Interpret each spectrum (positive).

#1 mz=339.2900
strong (>30%): 339.290 [precursor]
medium (5-30%): 93.070 [C7H9+] 95.086 [C7H11+] 97.101 [C7H13+] 100.076 107.086 [C8H11+] 109.101 [C8H13+] 111.117 [C8H15+] 121.101 [C9H13+] 123.117 [C9H15+] 135.117 [C10H15+] 149.133 [C11H17+] 265.253 [C18H33O+ (loss of C3H6O2)]
weak (<5%): 247.242 [C18H31+ (loss of C3H8O3)]
Annotation: Composition C21H39O3+; not identified further. It comes off at 47.0 min.

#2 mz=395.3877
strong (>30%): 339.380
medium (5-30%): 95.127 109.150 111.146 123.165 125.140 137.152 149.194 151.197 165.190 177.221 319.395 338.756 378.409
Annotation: Composition C26H51O2+; not identified further. This scan alone may not settle the call. Some main peaks are unassigned, so the spectrum may be mixed. It comes off at 44.9 min.

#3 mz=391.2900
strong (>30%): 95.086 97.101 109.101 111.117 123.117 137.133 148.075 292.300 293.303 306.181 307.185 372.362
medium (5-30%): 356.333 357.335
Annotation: Low-mass fragments fit 137.133 C10H17+, 123.117 C9H15+, 111.117 C8H15+, 109.101 C8H13+, 97.101 C7H13+, 95.086 C7H11+. No formula scored well. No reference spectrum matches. It comes off at 45.7 min.

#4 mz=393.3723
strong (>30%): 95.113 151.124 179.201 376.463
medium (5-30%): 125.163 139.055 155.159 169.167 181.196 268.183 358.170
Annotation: Tentative composition C26H49O2+. This scan alone may not settle the call. Some main peaks are unassigned, so the spectrum may be mixed. It comes off at 46.6 min.

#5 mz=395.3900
strong (>30%): 95.086 [C7H11+] 97.101 [C7H13+] 109.101 [C8H13+] 111.117 [C8H15+] 123.117 [C9H15+] 125.096 [C8H13O+] 149.133 [C11H17+]
medium (5-30%): 107.086 [C8H11+] 111.081 [C7H11O+] 121.101 [C9H13+] 125.133 [C9H17+] 137.132 [C10H17+] 151.148 [C11H19+] 191.180 [C14H23+]
Annotation: Likely formula C26H50O2 ([M+H]+, ion C26H51O2+). It comes off at 46.3 min.

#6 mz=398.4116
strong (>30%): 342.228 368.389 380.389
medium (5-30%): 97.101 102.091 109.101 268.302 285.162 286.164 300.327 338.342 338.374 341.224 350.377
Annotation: Low-mass fragments fit 109.101 C8H13+, 102.091 C5H12NO+, 97.101 C7H13+. No formula scored well. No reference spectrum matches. It comes off at 46.2 min.

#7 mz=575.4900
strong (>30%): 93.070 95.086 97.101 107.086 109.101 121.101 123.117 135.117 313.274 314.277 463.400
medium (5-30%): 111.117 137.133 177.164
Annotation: Low-mass fragments fit 137.133 C10H17+, 135.117 C10H15+, 123.117 C9H15+, 121.101 C9H13+, 111.117 C8H15+, 109.101 C8H13+, 107.086 C8H11+, 97.101 C7H13+, 95.086 C7H11+, 93.070 C7H9+. No formula scored well. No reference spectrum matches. It comes off at 45.0 min.

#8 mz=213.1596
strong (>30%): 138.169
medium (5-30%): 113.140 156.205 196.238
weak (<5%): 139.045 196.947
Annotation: Tentative composition C11H21N2O2+. Some main peaks are unassigned, so the spectrum may be mixed. It comes off at 44.4 min.

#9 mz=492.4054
strong (>30%): 95.085 [C7H11+] 109.101 [C8H13+] 123.117 [C9H15+] 264.268 [C18H34N+] 308.332 [C21H42N+] 474.471
medium (5-30%): 111.117 [C8H15+] 137.133 [C10H17+] 138.128 [C9H16N+] 149.022 149.132 [C11H17+] 151.148 [C11H19+] 224.165 [C13H22NO2+] 252.232 [C16H30NO+]
Annotation: Tentative composition C30H54NO4+. This scan alone may not settle the call. It comes off at 46.6 min.

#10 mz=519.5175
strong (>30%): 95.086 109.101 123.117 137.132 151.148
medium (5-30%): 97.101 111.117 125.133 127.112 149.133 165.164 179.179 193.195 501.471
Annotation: Low-mass fragments fit 165.164 C12H21+, 151.148 C11H19+, 149.133 C11H17+, 137.132 C10H17+, 127.112 C8H15O+, 125.133 C9H17+, 123.117 C9H15+, 111.117 C8H15+, 109.101 C8H13+, 97.101 C7H13+, 95.086 C7H11+. No formula scored well. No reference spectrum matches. It comes off at 45.8 min.

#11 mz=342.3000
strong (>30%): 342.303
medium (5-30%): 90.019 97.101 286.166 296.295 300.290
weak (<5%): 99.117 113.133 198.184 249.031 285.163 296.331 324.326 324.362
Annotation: Mass differences fit C2H2O to 300.290, CH2O2 to 296.295. Candidate ion formulas, none certain: C20H40NO3+ 0.78. If right, neutral C20H39NO3, [M+H]+. If C20H40NO3+: peaks explained: 300.290 C18H38NO2+, 296.295 C19H38NO+, 198.184 C12H24NO+, 113.133 C8H17+, 99.117 C7H15+, 97.101 C7H13+, 90.019 C2H4NO3+. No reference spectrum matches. It comes off at 45.4 min.

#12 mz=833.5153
strong (>30%): 283.019 [C6H13NaO9P+] 284.022
medium (5-30%): 184.074 285.024 549.487 550.489 551.494
weak (<5%): 221.084 265.007 281.051 299.059 355.069 356.072 573.469
Annotation: Tentative composition C41H79NaO13P+. It comes off at 44.8 min.

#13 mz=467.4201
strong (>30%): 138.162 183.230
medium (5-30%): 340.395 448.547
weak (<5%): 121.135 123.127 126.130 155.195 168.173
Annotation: Composition C28H55N2O3+; not identified further. This scan alone may not settle the call. Some main peaks are unassigned, so the spectrum may be mixed. It comes off at 47.0 min.

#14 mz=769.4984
strong (>30%): 120.966 311.258 [C19H35O3+] 339.290 [C21H39O3+] 431.217 [C19H37NaO7P+] 459.248 [C21H41NaO7P+]
medium (5-30%): 184.074 195.003 [C3H9NaO6P+] 313.274 [C19H37O3+] 333.241 [C19H34NaO3+] 337.274 [C21H37O3+] 361.271 [C21H38NaO3+] 433.233 441.238 [C21H39NaO6P+] 457.233 [C21H39NaO7P+]
Annotation: Tentative composition C40H75NaO10P+. It comes off at 44.9 min.

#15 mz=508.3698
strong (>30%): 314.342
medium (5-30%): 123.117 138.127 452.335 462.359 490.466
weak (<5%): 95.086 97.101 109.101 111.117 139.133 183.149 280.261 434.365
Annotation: Low-mass fragments fit 138.127 C9H16N+, 123.117 C9H15+. No formula scored well. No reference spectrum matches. It comes off at 45.0 min.

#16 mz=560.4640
strong (>30%): 138.128 [C9H16N+] 363.324 [C22H44NaO2+] 448.340 [C25H47NNaO4+] 560.465 [precursor]
medium (5-30%): 251.198 [C14H28NaO2+] 389.339 [C24H46NaO2+] 486.428 [C30H57NNaO2+ (loss of C3H6O2)]
weak (<5%): 124.112 [C8H14N+] 277.214 [C16H30NaO2+] 332.255 [C19H35NNaO2+] 374.303 [C22H41NNaO2+] 388.318 [C23H43NNaO2+] 444.381 [C27H51NNaO2+] 500.444 [C31H59NNaO2+ (loss of C2H4O2)]
Annotation: Tentative composition C33H63NNaO4+. It comes off at 45.5 min.
Chance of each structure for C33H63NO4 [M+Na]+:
  CCCCCCCCCCCCCCCCCCCCCC(=O)OC1CC(C)(C)N(OC(C)=O)C(C)(C)C1 (in silico) (0.14)
  something else (0.86)

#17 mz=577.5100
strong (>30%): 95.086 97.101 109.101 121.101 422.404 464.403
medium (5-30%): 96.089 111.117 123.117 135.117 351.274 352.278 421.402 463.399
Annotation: Low-mass fragments fit 135.117 C10H15+, 123.117 C9H15+, 121.101 C9H13+, 111.117 C8H15+, 109.101 C8H13+, 97.101 C7H13+, 95.086 C7H11+. No formula scored well. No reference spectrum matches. It comes off at 47.0 min.

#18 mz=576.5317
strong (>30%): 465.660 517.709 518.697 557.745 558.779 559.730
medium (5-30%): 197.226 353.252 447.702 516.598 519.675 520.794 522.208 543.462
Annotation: Reads as inorganic or metal-containing ion. It comes off at 44.5 min.

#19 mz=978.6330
strong (>30%): 264.269 [C18H34N+]
medium (5-30%): 236.238 [C16H30N+] 252.269 [C17H34N+] 282.280 [C18H36NO+] 474.468 [C32H60NO+] 476.483 [C32H62NO+] 492.478 [C32H62NO2+]
weak (<5%): 97.029 127.039 145.050 228.232 265.273 462.468
Annotation: [M+H-H2O]+ of C50H93NO18; a weak lead is iGb3Cer d18:1/14:0, CCCCCCCCCCCCCC=CC(O)C(COC1OC(CO)C(OC2OC(CO)C(O)C(OC3OC(CO)C(O)C(O)C3O)C2O)C(O)C1O)NC(=O)CCCCCCCCCCCCC or something close to it. It comes off at 44.5 min.
Chance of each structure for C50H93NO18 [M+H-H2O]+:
  CCCCCCCCCCCCCC=CC(O)C(COC1OC(CO)C(OC2OC(CO)C(OC3OC(CO)C(O)C(O)C3O)C(O)C2O)C(O)C1O)NC(=O)CCCCCCCCCCCCC (0.24)
  iGb3Cer d18:1/14:0, CCCCCCCCCCCCCC=CC(O)C(COC1OC(CO)C(OC2OC(CO)C(O)C(OC3OC(CO)C(O)C(O)C3O)C2O)C(O)C1O)NC(=O)CCCCCCCCCCCCC (0.14)
  something else (0.62)

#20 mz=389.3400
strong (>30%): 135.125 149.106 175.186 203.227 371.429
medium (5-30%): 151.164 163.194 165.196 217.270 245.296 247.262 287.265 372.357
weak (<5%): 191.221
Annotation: Tentative composition C26H45O2+. This scan alone may not settle the call. Some main peaks are unassigned, so the spectrum may be mixed. It comes off at 46.9 min.

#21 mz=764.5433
strong (>30%): 184.074 [C5H15NO4P+]
medium (5-30%): 93.070 [C7H9+] 95.086 [C7H11+] 121.101 [C9H13+] 185.076 186.080 243.212 [C18H27+] 328.262 339.290 [C21H39O3+] 426.240 500.284 581.422 623.505 [C37H70NO4P+•] 666.556
Annotation: A weak lead: PS 34:0, C40H78NO10P, [M+H]+. It comes off at 44.7 min.

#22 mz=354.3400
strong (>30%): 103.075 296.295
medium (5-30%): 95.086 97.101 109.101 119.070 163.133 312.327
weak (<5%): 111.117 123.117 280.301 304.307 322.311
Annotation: Low-mass fragments fit 119.070 C5H11O3+, 109.101 C8H13+, 103.075 C5H11O2+, 97.101 C7H13+, 95.086 C7H11+. No formula scored well. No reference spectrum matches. It comes off at 44.2 min.

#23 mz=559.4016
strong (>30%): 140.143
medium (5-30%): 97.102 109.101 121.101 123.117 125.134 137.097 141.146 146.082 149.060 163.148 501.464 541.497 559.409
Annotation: Low-mass fragments fit 163.148 C12H19+, 146.082 C6H12NO3+, 140.143 C9H18N+, 123.117 C9H15+, 121.101 C9H13+, 109.101 C8H13+, 97.102 C7H13+. No formula scored well. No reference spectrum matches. It comes off at 46.1 min.

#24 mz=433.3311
strong (>30%): 98.984 110.060 149.023 [C8H5O3+] 149.096 [C10H13O+] 177.091 [C11H13O2+] 195.102 [C11H15O3+]
medium (5-30%): 95.086 [C7H11+] 97.101 [C7H13+] 109.101 [C8H13+] 111.117 [C8H15+] 122.060 123.081 [C8H11O+] 123.117 [C9H15+] 137.133 [C10H17+]
Annotation: Tentative composition C27H45O4+. This scan alone may not settle the call. It comes off at 45.2 min.

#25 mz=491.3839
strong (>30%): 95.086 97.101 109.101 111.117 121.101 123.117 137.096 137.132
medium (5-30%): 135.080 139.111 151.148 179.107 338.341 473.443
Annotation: Candidate ion formulas, none certain: C29H51N2O4+ 0.61. If C29H51N2O4+: main product ions: 338.341 C22H44NO+, 179.107 C11H15O2+, 151.148 C11H19+, 139.111 C9H15O+, 137.132 C10H17+, 137.096 C9H13O+, 135.080 C9H11O+, 123.117 C9H15+, 121.101 C9H13+, 111.117 C8H15+, 109.101 C8H13+, 97.101 C7H13+, 95.086 C7H11+. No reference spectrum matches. It comes off at 44.3 min.

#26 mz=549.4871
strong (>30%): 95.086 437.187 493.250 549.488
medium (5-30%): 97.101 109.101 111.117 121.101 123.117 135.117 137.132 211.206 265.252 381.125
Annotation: Tentative composition C35H65O4+. Some main peaks are unassigned, so the spectrum may be mixed. It comes off at 44.4 min.

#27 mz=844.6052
strong (>30%): 120.966 184.073 [C5H15NO4P+] 199.169 [C12H23O2+] 227.201 [C14H27O2+] 361.274 [C23H37O3+] 362.277 363.290 [C23H39O3+] 364.293 383.256 481.233 482.237
medium (5-30%): 384.260 483.248 484.254
Annotation: A weak lead: PS 40:2, C46H86NO10P, [M+H]+. It comes off at 44.8 min.

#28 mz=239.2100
strong (>30%): 182.154 [C11H20NO+ (loss of C3H7N)] 239.212 [precursor]
medium (5-30%): 98.097 [C6H12N+] 124.112 [C8H14N+] 125.096 [C8H13O+] 138.128 [C9H16N+] 139.112 [C9H15O+] 164.144 [C11H18N+ (loss of C3H9NO)] 196.170 [C12H22NO+ (loss of C2H5N)] 221.202 [C14H25N2+ (loss of H2O)] 222.185 [C14H24NO+ (loss of NH3)]
weak (<5%): 126.128 [C8H16N+] 127.131 178.159 [C12H20N+ (loss of C2H7NO)]
Annotation: Likely formula C14H26N2O ([M+H]+, ion C14H27N2O+). It comes off at 45.7 min.

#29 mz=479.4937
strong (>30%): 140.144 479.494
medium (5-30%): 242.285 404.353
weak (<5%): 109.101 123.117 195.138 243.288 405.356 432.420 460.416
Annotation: Low-mass fragments fit 140.144 C9H18N+. Candidate ion formulas, none certain: C31H63N2O+ 0.40. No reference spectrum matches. It comes off at 45.8 min.

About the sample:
Organism or sample type: Homo sapiens
Acquired on: LTQ Orbitrap Velos
Preparation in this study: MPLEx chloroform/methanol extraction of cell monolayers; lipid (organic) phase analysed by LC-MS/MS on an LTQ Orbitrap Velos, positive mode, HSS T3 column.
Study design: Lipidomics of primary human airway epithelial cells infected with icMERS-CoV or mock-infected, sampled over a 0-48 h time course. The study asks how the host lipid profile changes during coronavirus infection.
Time: 12 h
Treatment: icMERS-CoV infection
Method: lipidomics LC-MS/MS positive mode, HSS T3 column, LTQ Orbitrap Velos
Material: primary human airway epithelial cells
Dataset: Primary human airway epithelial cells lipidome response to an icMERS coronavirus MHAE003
